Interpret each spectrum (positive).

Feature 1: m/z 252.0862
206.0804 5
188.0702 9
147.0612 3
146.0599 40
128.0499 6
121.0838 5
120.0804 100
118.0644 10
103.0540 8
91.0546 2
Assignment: [M+H]+ of C12H13NO5; best candidate, uncertain: n-carboxyacetyl-d-phenylalanine, O=C(O)CC(=O)NC(Cc1ccccc1)C(=O)O. Eluted at 3.2 min.
Assigned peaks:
- 103.0540: C8H7+
- 118.0644: C8H8N+
- 120.0804: C8H10N+
- 128.0499: C9H6N+
- 146.0599: C9H8NO+
- 188.0702: C11H10NO2+
- 206.0804: C11H12NO3+
Candidates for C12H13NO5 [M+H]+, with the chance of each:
- n-carboxyacetyl-d-phenylalanine, O=C(O)CC(=O)NC(Cc1ccccc1)C(=O)O: 0.52
- other: 0.48

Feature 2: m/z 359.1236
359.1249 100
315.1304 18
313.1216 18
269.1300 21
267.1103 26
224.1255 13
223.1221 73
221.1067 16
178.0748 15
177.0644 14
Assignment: Ion formula C18H19N2O6+; adduct and structure open. This scan alone may not settle the call. Eluted at 3.3 min.

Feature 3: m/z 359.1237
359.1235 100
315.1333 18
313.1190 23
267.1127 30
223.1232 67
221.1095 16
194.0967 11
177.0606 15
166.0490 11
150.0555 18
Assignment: Likely formula C18H18N2O6 ([M+H]+, ion C18H19N2O6+). This scan alone may not settle the call. Eluted at 3.3 min.
Assigned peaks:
- 150.0555: C8H8NO2+
- 166.0490: C8H8NO3+
- 194.0967: C14H12N+
- 223.1232: C15H15N2+
- 267.1127: C16H15N2O2+
- 313.1190: C17H17N2O4+
- 315.1333: C17H19N2O4+
- 359.1235: precursor

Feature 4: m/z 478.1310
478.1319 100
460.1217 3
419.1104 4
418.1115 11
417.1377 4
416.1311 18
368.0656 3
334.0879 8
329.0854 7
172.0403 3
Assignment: Ion formula probably C20H25NNaO11+. Eluted at 3.4 min.
Assigned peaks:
- 334.0879: C14H17NNaO7+
- 416.1311: C19H23NNaO8+
- 418.1115: C18H21NNaO9+
- 460.1217: C20H23NNaO10+
- 478.1319: precursor

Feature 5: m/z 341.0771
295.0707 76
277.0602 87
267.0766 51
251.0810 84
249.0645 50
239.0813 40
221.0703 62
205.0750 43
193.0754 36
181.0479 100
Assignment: Likely formula C17H12N2O6 ([M+H]+, ion C17H13N2O6+). Eluted at 3.7 min.
Assigned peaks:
- 193.0754: C13H9N2+
- 205.0750: C14H9N2+
- 221.0703: C14H9N2O+
- 239.0813: C14H11N2O2+
- 249.0645: C15H9N2O2+
- 251.0810: C15H11N2O2+
- 267.0766: C15H11N2O3+
- 277.0602: C16H9N2O3+
- 295.0707: C16H11N2O4+

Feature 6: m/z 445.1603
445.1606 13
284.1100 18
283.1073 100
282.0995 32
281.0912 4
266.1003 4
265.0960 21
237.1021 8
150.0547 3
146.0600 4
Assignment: Likely formula C22H24N2O8 ([M+H]+, ion C22H25N2O8+). Eluted at 4.1 min.
Assigned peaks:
- 237.1021: C15H13N2O+
- 265.0960: C16H13N2O2+
- 281.0912: C16H13N2O3+
- 282.0995: C16H14N2O3+•
- 283.1073: C16H15N2O3+
- 445.1606: precursor

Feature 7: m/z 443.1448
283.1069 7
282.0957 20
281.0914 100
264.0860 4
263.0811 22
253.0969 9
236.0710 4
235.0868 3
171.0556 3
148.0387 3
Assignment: Likely formula C22H22N2O8 ([M+H]+, ion C22H23N2O8+). Eluted at 4.2 min.
Assigned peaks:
- 236.0710: C15H10NO2+
- 253.0969: C15H13N2O2+
- 263.0811: C16H11N2O2+
- 281.0914: C16H13N2O3+
- 283.1069: C16H15N2O3+

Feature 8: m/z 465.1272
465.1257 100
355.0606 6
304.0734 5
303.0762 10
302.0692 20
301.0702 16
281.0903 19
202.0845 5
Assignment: Likely formula C22H22N2O8 ([M+Na]+, ion C22H22N2NaO8+). Another ion of the same compound would help confirm this. Eluted at 4.2 min.
Assigned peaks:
- 202.0845: C10H13NNaO2+
- 281.0903: C14H14N2NaO3+
- 301.0702: C16H13O6+
- 303.0762: C18H11N2O3+
- 465.1257: precursor

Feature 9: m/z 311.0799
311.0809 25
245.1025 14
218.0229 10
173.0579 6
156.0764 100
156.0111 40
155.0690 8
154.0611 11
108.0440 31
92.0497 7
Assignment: [M+H]+ of C12H14N4O4S, probably Sulfadimethoxine, COc1cc(NS(=O)(=O)c2ccc(N)cc2)nc(OC)n1. Eluted at 4.3 min.
Assigned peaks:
- 92.0497: C6H6N+ from *c1ccc(N)cc1
- 108.0440: C6H6NO+
- 154.0611: C6H8N3O2+ from *Nc1cc(OC)nc(OC)n1
- 156.0111: C6H6NO2S+ from *S(=O)(=O)c1ccc(N)cc1
- 156.0764: C6H10N3O2+ from *Nc1cc(OC)nc(OC)n1
- 218.0229: C6H8N3O4S+ from *S(=O)(=O)Nc1cc(OC)nc(OC)n1
- 245.1025: C12H13N4O2+
- 311.0809: precursor
Candidates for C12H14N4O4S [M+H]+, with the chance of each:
- Sulfadimethoxine, COc1cc(NS(=O)(=O)c2ccc(N)cc2)nc(OC)n1: 0.79
- sulphamoprine, COc1cc(OC)nc(NS(=O)(=O)c2ccc(N)cc2)n1: 0.09
- Sulfadoxine, COc1ncnc(NS(=O)(=O)c2ccc(N)cc2)c1OC: 0.05
- other: 0.07

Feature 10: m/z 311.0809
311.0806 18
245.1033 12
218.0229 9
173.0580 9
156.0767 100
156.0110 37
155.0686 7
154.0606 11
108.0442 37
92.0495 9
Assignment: [M+H]+ of C12H14N4O4S, probably Sulfadimethoxine, COc1cc(NS(=O)(=O)c2ccc(N)cc2)nc(OC)n1. Eluted at 4.4 min.
Assigned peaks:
- 92.0495: C6H6N+ from *c1ccc(N)cc1
- 108.0442: C6H6NO+
- 154.0606: C6H8N3O2+ from *Nc1cc(OC)nc(OC)n1
- 156.0110: C6H6NO2S+ from *S(=O)(=O)c1ccc(N)cc1
- 156.0767: C6H10N3O2+ from *Nc1cc(OC)nc(OC)n1
- 218.0229: C6H8N3O4S+ from *S(=O)(=O)Nc1cc(OC)nc(OC)n1
- 245.1033: C12H13N4O2+
- 311.0806: precursor
Candidates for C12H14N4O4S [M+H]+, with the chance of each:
- Sulfadimethoxine, COc1cc(NS(=O)(=O)c2ccc(N)cc2)nc(OC)n1: 0.79
- sulphamoprine, COc1cc(OC)nc(NS(=O)(=O)c2ccc(N)cc2)n1: 0.09
- Sulfadoxine, COc1ncnc(NS(=O)(=O)c2ccc(N)cc2)c1OC: 0.05
- other: 0.07

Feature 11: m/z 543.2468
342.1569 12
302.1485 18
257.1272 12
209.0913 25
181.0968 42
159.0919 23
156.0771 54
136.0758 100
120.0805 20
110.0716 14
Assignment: Low-mass fragments fit 159.0919 C10H11N2+, 136.0758 C8H10NO+, 120.0805 C8H10N+. No confident formula. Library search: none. Eluted at 4.4 min.

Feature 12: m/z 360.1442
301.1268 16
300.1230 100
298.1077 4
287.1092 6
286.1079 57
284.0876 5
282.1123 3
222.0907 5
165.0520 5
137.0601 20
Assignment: Ion formula probably C19H22NO6+. Eluted at 4.6 min.
Assigned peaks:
- 137.0601: C8H9O2+
- 222.0907: C15H12NO+
- 286.1079: C16H16NO4+
- 298.1077: C17H16NO4+
- 300.1230: C17H18NO4+

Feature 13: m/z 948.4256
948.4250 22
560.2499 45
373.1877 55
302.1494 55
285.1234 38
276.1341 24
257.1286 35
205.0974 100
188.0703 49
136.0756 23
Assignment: Ion formula probably C49H58N9O11+. Eluted at 4.9 min.
Assigned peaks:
- 136.0756: C8H10NO+
- 188.0703: C11H10NO2+
- 205.0974: C11H13N2O2+
- 257.1286: C15H17N2O2+
- 276.1341: C14H18N3O3+
- 285.1234: C16H17N2O3+
- 302.1494: C16H20N3O3+
- 948.4250: precursor

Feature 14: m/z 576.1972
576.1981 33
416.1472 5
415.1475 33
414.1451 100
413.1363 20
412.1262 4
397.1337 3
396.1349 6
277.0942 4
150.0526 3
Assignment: Neutral losses: C6H10O5 to 414.1451. Formula candidates: C30H30N3O9+ 0.15. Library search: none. Eluted at 5.0 min.

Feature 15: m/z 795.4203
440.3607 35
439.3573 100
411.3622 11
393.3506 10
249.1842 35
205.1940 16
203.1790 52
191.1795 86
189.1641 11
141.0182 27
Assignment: Tentatively Betavulgaroside IV, CC1(C)CCC2(C(=O)O)CCC3(C)C(=CCC4C5(C)CCC(OC6OC(C(=O)O)C(O)C(OC(OCC(=O)O)C(O)C(=O)O)C6O)C(C)(C)C5CCC43C)C2C1 or a related isomer (C41H62O15, [M+H]+). Eluted at 5.2 min.
Assigned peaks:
- 141.0182: C6H5O4+
- 189.1641: C14H21+
- 191.1795: C14H23+
- 203.1790: C15H23+
- 205.1940: C15H25+
- 249.1842: C16H25O2+
- 393.3506: C29H45+
- 411.3622: C29H47O+
- 439.3573: C30H47O2+
Candidates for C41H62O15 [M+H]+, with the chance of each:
- Betavulgaroside IV, CC1(C)CCC2(C(=O)O)CCC3(C)C(=CCC4C5(C)CCC(OC6OC(C(=O)O)C(O)C(OC(OCC(=O)O)C(O)C(=O)O)C6O)C(C)(C)C5CCC43C)C2C1: 0.53
- other: 0.47

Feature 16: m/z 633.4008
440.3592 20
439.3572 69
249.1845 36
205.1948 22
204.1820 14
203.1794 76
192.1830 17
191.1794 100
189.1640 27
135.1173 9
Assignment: Likely Calenduloside E, CC1(C)CCC2(C(=O)O)CCC3(C)C(=CCC4C5(C)CCC(OC6OC(C(=O)O)C(O)C(O)C6O)C(C)(C)C5CCC43C)C2C1 or a close isomer (C36H56O9, [M+H]+). Eluted at 5.4 min.
Assigned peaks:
- 135.1173: C10H15+
- 189.1640: C14H21+
- 191.1794: C14H23+
- 203.1794: C15H23+
- 205.1948: C15H25+
- 249.1845: C16H25O2+
- 439.3572: C30H47O2+
Candidates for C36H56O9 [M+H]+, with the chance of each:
- Calenduloside E, CC1(C)CCC2(C(=O)O)CCC3(C)C(=CCC4C5(C)CCC(OC6OC(C(=O)O)C(O)C(O)C6O)C(C)(C)C5CCC43C)C2C1: 0.79
- CC1CCC2(C(=O)O)CCC3(C)C(=CCC4C5(C)CCC(OC(=O)C(O)C(O)C(O)C(O)C=O)C(C)(C)C5CCC43C)C2C1C: 0.04
- other: 0.17

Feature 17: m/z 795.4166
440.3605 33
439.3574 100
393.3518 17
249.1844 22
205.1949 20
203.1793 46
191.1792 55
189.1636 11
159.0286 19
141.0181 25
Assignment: Tentatively Betavulgaroside IV, CC1(C)CCC2(C(=O)O)CCC3(C)C(=CCC4C5(C)CCC(OC6OC(C(=O)O)C(O)C(OC(OCC(=O)O)C(O)C(=O)O)C6O)C(C)(C)C5CCC43C)C2C1 or a related isomer (C41H62O15, [M+H]+). Eluted at 5.5 min.
Assigned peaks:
- 141.0181: C6H5O4+
- 159.0286: C6H7O5+
- 189.1636: C14H21+
- 191.1792: C14H23+
- 203.1793: C15H23+
- 205.1949: C15H25+
- 249.1844: C16H25O2+
- 393.3518: C29H45+
- 439.3574: C30H47O2+
Candidates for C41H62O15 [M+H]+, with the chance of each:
- Betavulgaroside IV, CC1(C)CCC2(C(=O)O)CCC3(C)C(=CCC4C5(C)CCC(OC6OC(C(=O)O)C(O)C(OC(OCC(=O)O)C(O)C(=O)O)C6O)C(C)(C)C5CCC43C)C2C1: 0.54
- other: 0.46

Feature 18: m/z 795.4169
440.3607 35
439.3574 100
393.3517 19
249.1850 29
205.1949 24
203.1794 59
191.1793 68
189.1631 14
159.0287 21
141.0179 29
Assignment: Tentatively Betavulgaroside IV, CC1(C)CCC2(C(=O)O)CCC3(C)C(=CCC4C5(C)CCC(OC6OC(C(=O)O)C(O)C(OC(OCC(=O)O)C(O)C(=O)O)C6O)C(C)(C)C5CCC43C)C2C1 or a related isomer (C41H62O15, [M+H]+). Eluted at 5.5 min.
Assigned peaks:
- 141.0179: C6H5O4+
- 159.0287: C6H7O5+
- 189.1631: C14H21+
- 191.1793: C14H23+
- 203.1794: C15H23+
- 205.1949: C15H25+
- 249.1850: C16H25O2+
- 393.3517: C29H45+
- 439.3574: C30H47O2+
Candidates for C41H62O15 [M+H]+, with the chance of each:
- Betavulgaroside IV, CC1(C)CCC2(C(=O)O)CCC3(C)C(=CCC4C5(C)CCC(OC6OC(C(=O)O)C(O)C(OC(OCC(=O)O)C(O)C(=O)O)C6O)C(C)(C)C5CCC43C)C2C1: 0.54
- other: 0.46

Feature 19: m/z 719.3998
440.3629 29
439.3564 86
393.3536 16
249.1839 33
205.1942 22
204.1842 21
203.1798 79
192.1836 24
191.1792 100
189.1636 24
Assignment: Likely formula C39H58O12 ([M+H]+, ion C39H59O12+). Eluted at 5.5 min.
Assigned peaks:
- 189.1636: C14H21+
- 191.1792: C14H23+
- 203.1798: C15H23+
- 205.1942: C15H25+
- 249.1839: C16H25O2+
- 439.3564: C30H47O2+
- 440.3629: C30H48O2+•

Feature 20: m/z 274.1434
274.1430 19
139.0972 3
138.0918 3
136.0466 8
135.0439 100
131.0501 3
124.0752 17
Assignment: [M+H]+ of C16H19NO3, probably Piperamide-C5:1, O=C(C=CCCc1ccc2c(c1)OCO2)N1CCCC1. Eluted at 5.5 min.
Assigned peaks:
- 124.0752: C7H10NO+ from *C=CC(=O)N1CCCC1
- 135.0439: C8H7O2+ methylenedioxybenzyl or methoxybenzoyl
- 274.1430: precursor
Candidates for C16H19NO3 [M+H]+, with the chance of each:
- Piperamide-C5:1, O=C(C=CCCc1ccc2c(c1)OCO2)N1CCCC1: 0.71
- other: 0.29

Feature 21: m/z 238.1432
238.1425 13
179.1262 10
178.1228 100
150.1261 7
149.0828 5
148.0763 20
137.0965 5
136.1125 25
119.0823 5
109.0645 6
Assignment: Likely formula C13H19NO3 ([M+H]+, ion C13H20NO3+). Eluted at 5.5 min.
Assigned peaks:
- 109.0645: C7H9O+
- 136.1125: C9H14N+
- 137.0965: C9H13O+
- 148.0763: C9H10NO+
- 178.1228: C11H16NO+
- 238.1425: precursor

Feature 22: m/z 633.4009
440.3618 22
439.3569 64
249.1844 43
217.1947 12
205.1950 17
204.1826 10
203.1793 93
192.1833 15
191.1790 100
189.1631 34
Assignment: Likely Calenduloside E, CC1(C)CCC2(C(=O)O)CCC3(C)C(=CCC4C5(C)CCC(OC6OC(C(=O)O)C(O)C(O)C6O)C(C)(C)C5CCC43C)C2C1 or a close isomer (C36H56O9, [M+H]+). Eluted at 5.5 min.
Assigned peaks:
- 189.1631: C14H21+
- 191.1790: C14H23+
- 203.1793: C15H23+
- 205.1950: C15H25+
- 217.1947: C16H25+
- 249.1844: C16H25O2+
- 439.3569: C30H47O2+
Candidates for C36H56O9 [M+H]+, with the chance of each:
- Calenduloside E, CC1(C)CCC2(C(=O)O)CCC3(C)C(=CCC4C5(C)CCC(OC6OC(C(=O)O)C(O)C(O)C6O)C(C)(C)C5CCC43C)C2C1: 0.79
- CC1CCC2(C(=O)O)CCC3(C)C(=CCC4C5(C)CCC(OC(=O)C(O)C(O)C(O)C(O)C=O)C(C)(C)C5CCC43C)C2C1C: 0.04
- other: 0.17

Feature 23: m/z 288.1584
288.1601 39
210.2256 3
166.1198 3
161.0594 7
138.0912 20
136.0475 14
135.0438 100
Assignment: [M+H]+ of C17H21NO3, probably Piperanine, O=C(C=CCCc1ccc2c(c1)OCO2)N1CCCCC1. Class: Benzodioxoles. Eluted at 5.9 min.
Assigned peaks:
- 135.0438: C8H7O2+ methylenedioxybenzyl or methoxybenzoyl
- 138.0912: C8H12NO+ from *C=CC(=O)N1CCCCC1
- 161.0594: C10H9O2+
- 288.1601: precursor
Candidates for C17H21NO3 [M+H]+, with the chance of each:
- Piperanine, O=C(C=CCCc1ccc2c(c1)OCO2)N1CCCCC1: 0.84
- other: 0.16

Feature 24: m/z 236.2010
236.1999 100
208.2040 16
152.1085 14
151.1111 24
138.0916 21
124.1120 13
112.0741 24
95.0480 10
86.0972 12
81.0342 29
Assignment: A weak lead: FA 10:2 amide of piperidine, C15H25NO, [M+H]+. The call may need more than this one scan. Eluted at 7.1 min.
Assigned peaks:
- 81.0342: C5H5O+
- 86.0972: C5H12N+
- 95.0480: C6H7O+
- 124.1120: C8H14N+
- 138.0916: C8H12NO+
- 151.1111: C10H15O+
- 236.1999: precursor

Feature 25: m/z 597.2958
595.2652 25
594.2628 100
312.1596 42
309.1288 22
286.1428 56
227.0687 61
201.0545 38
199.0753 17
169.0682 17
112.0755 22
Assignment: Likely formula C36H40N2O6 ([M+H]+, ion C36H41N2O6+). Eluted at 7.2 min.

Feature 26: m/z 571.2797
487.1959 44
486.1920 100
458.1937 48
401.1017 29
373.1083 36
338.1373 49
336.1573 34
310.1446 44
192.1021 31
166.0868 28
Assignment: Tentatively O=C(C1C=CC(c2ccc3c(c2)OCO3)C(C=Cc2ccc3c(c2)OCO3)C1C(=O)N1CCCCC1)N1CCCCC1 or a related isomer (C34H38N2O6, [M+H]+). Eluted at 7.2 min.
Assigned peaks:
- 166.0868: C9H12NO2+
- 192.1021: C11H14NO2+
- 310.1446: C19H20NO3+
- 336.1573: C18H24O6+•
- 338.1373: C20H20NO4+
- 401.1017: C24H17O6+
- 458.1937: C28H28NO5+
- 486.1920: C29H28NO6+
Candidates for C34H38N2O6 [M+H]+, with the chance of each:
- O=C(C1C=CC(c2ccc3c(c2)OCO3)C(C=Cc2ccc3c(c2)OCO3)C1C(=O)N1CCCCC1)N1CCCCC1: 0.29
- O=C(C1C=CC(c2ccc3c(c2)OCO3)C(C(=O)N2CCCCC2)C1C=Cc1ccc2c(c1)OCO2)N1CCCCC1: 0.13
- Pipercyclobutanamide A(rel), O=C(C=CC1C(C=Cc2ccc3c(c2)OCO3)C(C(=O)N2CCCCC2)C1c1ccc2c(c1)OCO2)N1CCCCC1: 0.05
- O=C(C=CC1C(c2ccc3c(c2)OCO3)C=CC(C(=O)N2CCCCC2)C1c1ccc2c(c1)OCO2)N1CCCCC1: 0.05
- O=C(C1C(C=Cc2ccc3c(c2)OCO3)C(C=Cc2ccc3c(c2)OCO3)C1C(=O)N1CCCCC1)N1CCCCC1: 0.03
- other: 0.45

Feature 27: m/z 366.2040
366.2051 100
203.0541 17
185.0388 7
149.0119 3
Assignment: [M+Na]+ of C21H29NO3, probably Piperolein B, O=C(CCCCCCC=Cc1ccc2c(c1)OCO2)N1CCCCC1. Another ion of the same compound would help confirm this. Eluted at 7.4 min.
Assigned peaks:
- 203.0541: C9H10NNaO3+•
- 366.2051: precursor

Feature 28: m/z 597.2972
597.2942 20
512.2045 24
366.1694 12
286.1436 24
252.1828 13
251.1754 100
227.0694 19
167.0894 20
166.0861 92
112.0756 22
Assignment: Likely formula C36H40N2O6 ([M+H]+, ion C36H41N2O6+). Eluted at 7.7 min.
Assigned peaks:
- 112.0756: C6H10NO+
- 166.0861: C9H12NO2+
- 227.0694: C14H11O3+
- 251.1754: C14H23N2O2+
- 252.1828: C14H24N2O2+•
- 286.1436: C17H20NO3+
- 366.1694: C22H24NO4+
- 512.2045: C31H30NO6+
- 597.2942: precursor
Candidates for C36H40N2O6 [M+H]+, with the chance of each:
- O=C(C1C(C=CC=Cc2ccc3c(c2)OCO3)C(C=Cc2ccc3c(c2)OCO3)C1C(=O)N1CCCCC1)N1CCCCC1: 0.30
- other: 0.70

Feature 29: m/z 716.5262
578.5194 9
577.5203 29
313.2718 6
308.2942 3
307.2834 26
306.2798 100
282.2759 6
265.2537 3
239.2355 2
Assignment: Likely formula C39H74NO8P ([M+H]+, ion C39H75NO8P+). Class: Glycerophospholipids. Eluted at 7.8 min.
Assigned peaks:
- 306.2798: C20H36NO+
- 577.5203: C37H69O4+
Candidates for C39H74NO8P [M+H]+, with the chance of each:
- LNAPE 16:0/N-18:2, CCCCCC=CCC=CCCCCCCCC(=O)NCCOP(=O)(O)OCC(O)COC(=O)CCCCCCCCCCCCCCC: 0.30
- CCCCCC=CCC=CCCCCCCCC(=O)NCCOP(=O)(O)OCC(COCCCCCCCCCCCCCC)OC(C)=O: 0.08
- CCCCCC=CCC=CCCCCCCCC(=O)NCCOP(=O)(O)OCC(COCCCCCCCCCCC(C)C)OC(=O)CC: 0.04
- other: 0.58

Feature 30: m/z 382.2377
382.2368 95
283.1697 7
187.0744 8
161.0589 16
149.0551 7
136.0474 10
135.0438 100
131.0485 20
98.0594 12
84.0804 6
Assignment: Tentatively O=C(C=CC=CCCCCCCC=Cc1ccc2c(c1)OCO2)N1CCCC1 or a related isomer (C24H31NO3, [M+H]+). Eluted at 7.9 min.
Assigned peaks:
- 84.0804: C5H10N+
- 98.0594: C5H8NO+
- 131.0485: C9H7O+
- 135.0438: C8H7O2+
- 161.0589: C10H9O2+
- 187.0744: C12H11O2+
- 283.1697: C19H23O2+
- 382.2368: precursor
Candidates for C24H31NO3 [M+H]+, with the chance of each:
- O=C(C=CC=CCCCCCCC=Cc1ccc2c(c1)OCO2)N1CCCC1: 0.60
- CC(C)CNC(=O)C=CC=CCCCCC=CC=Cc1ccc2c(c1)OCO2 (in silico): 0.03
- other: 0.37

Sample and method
Source given for the study: food metagenome
MS platform: maXis
This injection: method: C18 RP-UHPLC, positive mode LC-MS/MS, Bruker maXis Impact; extract: ethanol; material: Beets_cooked_NS_as_to_form_NS_as_to_fat_added_in_cooking; food description: beet
Title: GFOP - Food - Plate22 grain complex
Tags: Global FoodOmics, GFOP, grain, complex, metabolome, microbiome
MassIVE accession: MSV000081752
